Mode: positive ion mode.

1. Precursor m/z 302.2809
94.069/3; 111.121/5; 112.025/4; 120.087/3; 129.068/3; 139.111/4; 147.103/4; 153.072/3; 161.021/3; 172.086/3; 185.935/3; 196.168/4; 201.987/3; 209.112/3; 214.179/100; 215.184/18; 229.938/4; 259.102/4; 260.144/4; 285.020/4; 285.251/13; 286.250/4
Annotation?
Formula candidates: C16H36N3O2+ (score 0.19, explains 27%). Observed at 73 s.

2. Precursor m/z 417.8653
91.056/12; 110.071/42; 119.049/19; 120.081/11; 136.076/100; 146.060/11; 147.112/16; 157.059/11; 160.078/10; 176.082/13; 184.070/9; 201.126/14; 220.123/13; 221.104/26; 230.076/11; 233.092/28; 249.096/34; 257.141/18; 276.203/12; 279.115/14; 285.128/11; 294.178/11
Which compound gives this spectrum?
Low-mass fragments fit 120.081 C8H10N+, 110.071 C5H8N3+. Possible markers: 110.071 (histidine immonium). Observed at 163 s.

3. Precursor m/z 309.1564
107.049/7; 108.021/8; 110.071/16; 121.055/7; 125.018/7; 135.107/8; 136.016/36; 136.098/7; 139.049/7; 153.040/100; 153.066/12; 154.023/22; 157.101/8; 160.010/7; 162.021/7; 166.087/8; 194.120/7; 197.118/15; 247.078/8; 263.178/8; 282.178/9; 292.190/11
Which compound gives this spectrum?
Low-mass fragments fit 166.087 C9H12NO2+, 157.101 C12H13+, 153.066 C7H9N2O2+, 110.071 C5H8N3+, 107.049 C7H7O+. Possible markers: 110.071 (histidine immonium). Observed at 207 s.

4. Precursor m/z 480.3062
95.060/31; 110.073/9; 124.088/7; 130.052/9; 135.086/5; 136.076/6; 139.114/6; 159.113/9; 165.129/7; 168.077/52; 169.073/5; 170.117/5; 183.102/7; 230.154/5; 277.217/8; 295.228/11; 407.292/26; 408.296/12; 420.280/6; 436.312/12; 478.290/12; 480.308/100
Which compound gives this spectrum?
Formula candidates: C25H42N3O6+ (score 0.13, explains 70%). Low-mass fragments fit 159.113 C7H15N2O2+, 136.076 C8H10NO+, 95.060 C5H7N2+. Observed at 240 s.

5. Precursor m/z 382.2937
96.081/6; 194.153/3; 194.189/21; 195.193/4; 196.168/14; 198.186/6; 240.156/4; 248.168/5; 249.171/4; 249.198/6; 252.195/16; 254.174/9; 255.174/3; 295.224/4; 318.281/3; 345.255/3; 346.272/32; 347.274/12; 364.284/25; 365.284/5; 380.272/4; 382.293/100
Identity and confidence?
Neutral losses: H2O to 364.284. Low-mass fragments fit 96.081 C6H10N+. Observed at 264 s.

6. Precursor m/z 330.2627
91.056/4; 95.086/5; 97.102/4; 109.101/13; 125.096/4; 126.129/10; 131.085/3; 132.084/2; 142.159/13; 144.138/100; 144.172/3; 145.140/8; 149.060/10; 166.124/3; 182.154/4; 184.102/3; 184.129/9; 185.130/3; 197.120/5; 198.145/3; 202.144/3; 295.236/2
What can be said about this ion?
Tentative composition C18H36NO4+. Observed at 264 s.
Assigned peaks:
- 95.086 C7H11+
- 109.101 C8H13+
- 126.129 C8H16N+
- 142.159 C9H20N+
- 144.138 C8H18NO+
- 149.060 C9H9O2+

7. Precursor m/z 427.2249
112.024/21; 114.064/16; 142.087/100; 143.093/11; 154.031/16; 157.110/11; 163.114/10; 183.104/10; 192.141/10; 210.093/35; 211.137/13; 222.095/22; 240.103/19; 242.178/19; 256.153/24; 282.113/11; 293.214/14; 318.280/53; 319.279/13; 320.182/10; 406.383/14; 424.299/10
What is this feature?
Unknown. Observed at 267 s.

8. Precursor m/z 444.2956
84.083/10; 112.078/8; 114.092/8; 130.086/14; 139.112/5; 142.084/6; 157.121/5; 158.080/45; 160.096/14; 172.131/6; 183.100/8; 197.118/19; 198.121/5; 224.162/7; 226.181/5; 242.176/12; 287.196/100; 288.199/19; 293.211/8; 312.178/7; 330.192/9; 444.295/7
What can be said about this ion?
Low-mass fragments fit 139.112 C9H15O+, 114.092 C6H12NO+. Observed at 270 s.

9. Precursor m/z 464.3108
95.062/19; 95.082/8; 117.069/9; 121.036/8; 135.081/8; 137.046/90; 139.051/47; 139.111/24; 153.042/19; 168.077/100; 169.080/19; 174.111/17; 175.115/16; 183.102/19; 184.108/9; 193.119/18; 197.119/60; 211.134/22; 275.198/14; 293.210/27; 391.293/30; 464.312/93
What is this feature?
Low-mass fragments fit 168.077 C7H10N3O2+, 139.111 C9H15O+, 139.051 C6H7N2O2+, 135.081 C9H11O+. Observed at 272 s.

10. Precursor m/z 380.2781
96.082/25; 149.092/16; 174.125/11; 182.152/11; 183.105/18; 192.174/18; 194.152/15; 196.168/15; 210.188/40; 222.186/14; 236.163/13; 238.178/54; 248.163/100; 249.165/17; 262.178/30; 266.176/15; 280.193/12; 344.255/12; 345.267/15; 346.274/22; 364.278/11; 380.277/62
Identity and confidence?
Low-mass fragments fit 149.092 C5H13N2O3+. Observed at 273 s.

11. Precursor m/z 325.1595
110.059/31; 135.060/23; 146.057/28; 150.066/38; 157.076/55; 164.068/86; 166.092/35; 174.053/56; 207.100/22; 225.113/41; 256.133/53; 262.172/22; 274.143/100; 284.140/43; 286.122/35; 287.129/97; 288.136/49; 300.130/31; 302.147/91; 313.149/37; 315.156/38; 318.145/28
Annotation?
Low-mass fragments fit 150.066 C7H8N3O+. Observed at 292 s.

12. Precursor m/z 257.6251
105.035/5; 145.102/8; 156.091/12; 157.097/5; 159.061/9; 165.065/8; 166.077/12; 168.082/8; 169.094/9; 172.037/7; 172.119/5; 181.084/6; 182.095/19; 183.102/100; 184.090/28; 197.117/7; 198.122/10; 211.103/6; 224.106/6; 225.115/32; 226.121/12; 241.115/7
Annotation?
No confident match or formula. Observed at 293 s.

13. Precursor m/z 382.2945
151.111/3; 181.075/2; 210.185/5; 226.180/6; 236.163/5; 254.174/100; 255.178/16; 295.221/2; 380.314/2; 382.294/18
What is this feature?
Tentative composition C22H40NO4+. This scan alone may not settle the call. Observed at 297 s.
Assigned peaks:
- 210.185 C13H24NO+
- 226.180 C13H24NO2+
- 254.174 C14H24NO3+
- 382.294 C22H40NO4+ (precursor)

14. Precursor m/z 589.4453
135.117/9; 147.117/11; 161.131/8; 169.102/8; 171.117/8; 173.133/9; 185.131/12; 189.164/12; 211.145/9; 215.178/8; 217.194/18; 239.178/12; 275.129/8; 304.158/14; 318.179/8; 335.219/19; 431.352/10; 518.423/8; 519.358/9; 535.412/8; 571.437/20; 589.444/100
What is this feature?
Composition C36H61O6+; not identified further. Observed at 339 s.

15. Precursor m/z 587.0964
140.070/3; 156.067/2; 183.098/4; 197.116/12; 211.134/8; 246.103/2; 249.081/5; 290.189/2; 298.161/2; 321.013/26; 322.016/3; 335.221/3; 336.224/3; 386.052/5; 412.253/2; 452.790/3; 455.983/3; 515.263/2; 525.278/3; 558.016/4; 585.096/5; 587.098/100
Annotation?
Low-mass fragments fit 140.070 C7H10NO2+. Observed at 352 s.

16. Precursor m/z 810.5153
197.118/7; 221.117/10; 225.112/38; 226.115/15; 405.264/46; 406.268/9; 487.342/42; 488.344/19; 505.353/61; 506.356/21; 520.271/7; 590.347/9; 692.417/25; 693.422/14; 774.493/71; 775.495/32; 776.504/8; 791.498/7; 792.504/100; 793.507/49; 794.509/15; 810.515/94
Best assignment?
Neutral losses: H2O to 792.504, 2 H2O to 774.493. Observed at 404 s.

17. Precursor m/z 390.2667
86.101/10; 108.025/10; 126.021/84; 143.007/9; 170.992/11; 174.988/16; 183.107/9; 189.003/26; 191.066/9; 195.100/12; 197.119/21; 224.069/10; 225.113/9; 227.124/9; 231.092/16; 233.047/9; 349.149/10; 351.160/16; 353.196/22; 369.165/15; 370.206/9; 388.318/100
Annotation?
Tentative composition C20H40NO4S+. Much of the strong signal is not assigned to this ion. Observed at 418 s.

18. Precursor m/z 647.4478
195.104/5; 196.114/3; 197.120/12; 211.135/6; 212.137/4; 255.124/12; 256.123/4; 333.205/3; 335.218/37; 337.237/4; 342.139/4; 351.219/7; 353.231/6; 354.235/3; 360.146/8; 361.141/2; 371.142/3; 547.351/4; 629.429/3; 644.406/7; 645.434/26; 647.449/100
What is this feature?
Tentative composition C36H64NaO8+. The call may need more than this one scan. Observed at 430 s.

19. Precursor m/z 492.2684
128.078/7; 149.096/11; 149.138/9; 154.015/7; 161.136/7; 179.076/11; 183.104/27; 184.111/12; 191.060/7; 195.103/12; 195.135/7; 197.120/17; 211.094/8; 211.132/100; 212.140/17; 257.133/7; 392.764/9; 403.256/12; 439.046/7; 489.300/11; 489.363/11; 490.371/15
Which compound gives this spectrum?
Low-mass fragments fit 149.096 C10H13O+. Observed at 449 s.

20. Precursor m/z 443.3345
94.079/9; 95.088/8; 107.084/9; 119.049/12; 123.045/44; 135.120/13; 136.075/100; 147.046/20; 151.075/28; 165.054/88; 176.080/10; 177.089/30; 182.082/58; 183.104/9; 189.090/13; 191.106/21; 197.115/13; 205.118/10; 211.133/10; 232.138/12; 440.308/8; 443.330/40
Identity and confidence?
Low-mass fragments fit 123.045 C7H7O2+. Observed at 458 s.

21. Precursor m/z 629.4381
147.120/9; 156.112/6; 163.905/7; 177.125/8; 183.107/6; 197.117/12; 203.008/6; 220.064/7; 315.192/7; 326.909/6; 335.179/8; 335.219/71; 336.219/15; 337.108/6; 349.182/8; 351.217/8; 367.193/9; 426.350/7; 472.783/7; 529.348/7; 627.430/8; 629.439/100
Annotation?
Tentative composition C36H62NaO7+. Observed at 497 s.
Assigned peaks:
- 177.125 C10H18NaO+
- 197.117 C11H17O3+
- 315.192 C18H28NaO3+
- 335.219 C18H32NaO4+
- 351.217 C20H31O5+
- 426.350 C29H46O2+•
- 529.348 C30H50NaO6+
- 629.439 C36H62NaO7+ (precursor)

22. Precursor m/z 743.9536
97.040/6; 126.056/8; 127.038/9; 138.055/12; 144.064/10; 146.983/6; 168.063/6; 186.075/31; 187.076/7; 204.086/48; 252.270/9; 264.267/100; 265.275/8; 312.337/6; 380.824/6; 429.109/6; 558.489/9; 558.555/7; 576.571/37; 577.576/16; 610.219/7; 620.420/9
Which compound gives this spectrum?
Low-mass fragments fit 138.055 C7H8NO2+, 97.040 C4H5N2O+. Observed at 521 s.

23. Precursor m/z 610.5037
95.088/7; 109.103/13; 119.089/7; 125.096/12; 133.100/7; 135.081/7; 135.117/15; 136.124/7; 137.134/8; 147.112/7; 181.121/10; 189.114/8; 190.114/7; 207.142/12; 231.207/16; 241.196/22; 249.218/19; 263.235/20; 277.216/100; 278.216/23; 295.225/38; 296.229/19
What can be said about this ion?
Ion C36H68NO6+, likely [M+NH4]+ of C36H64O6; structure open. Observed at 526 s.

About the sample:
Organism or sample type: Mus musculus
Acquired on: impact
Study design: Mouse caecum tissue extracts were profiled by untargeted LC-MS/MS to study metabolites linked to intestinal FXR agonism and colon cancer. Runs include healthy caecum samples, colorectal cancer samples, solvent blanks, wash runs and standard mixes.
Run details: health: healthy; material: caecum tissue; method: C18 RP-UHPLC, Bruker Maxis Impact, positive ESI; extract: methanol-water (1:1)
Dataset: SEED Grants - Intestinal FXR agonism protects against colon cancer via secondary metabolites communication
Keywords: SEED Grants, Mouse, GNPS, Metabolomics
Repository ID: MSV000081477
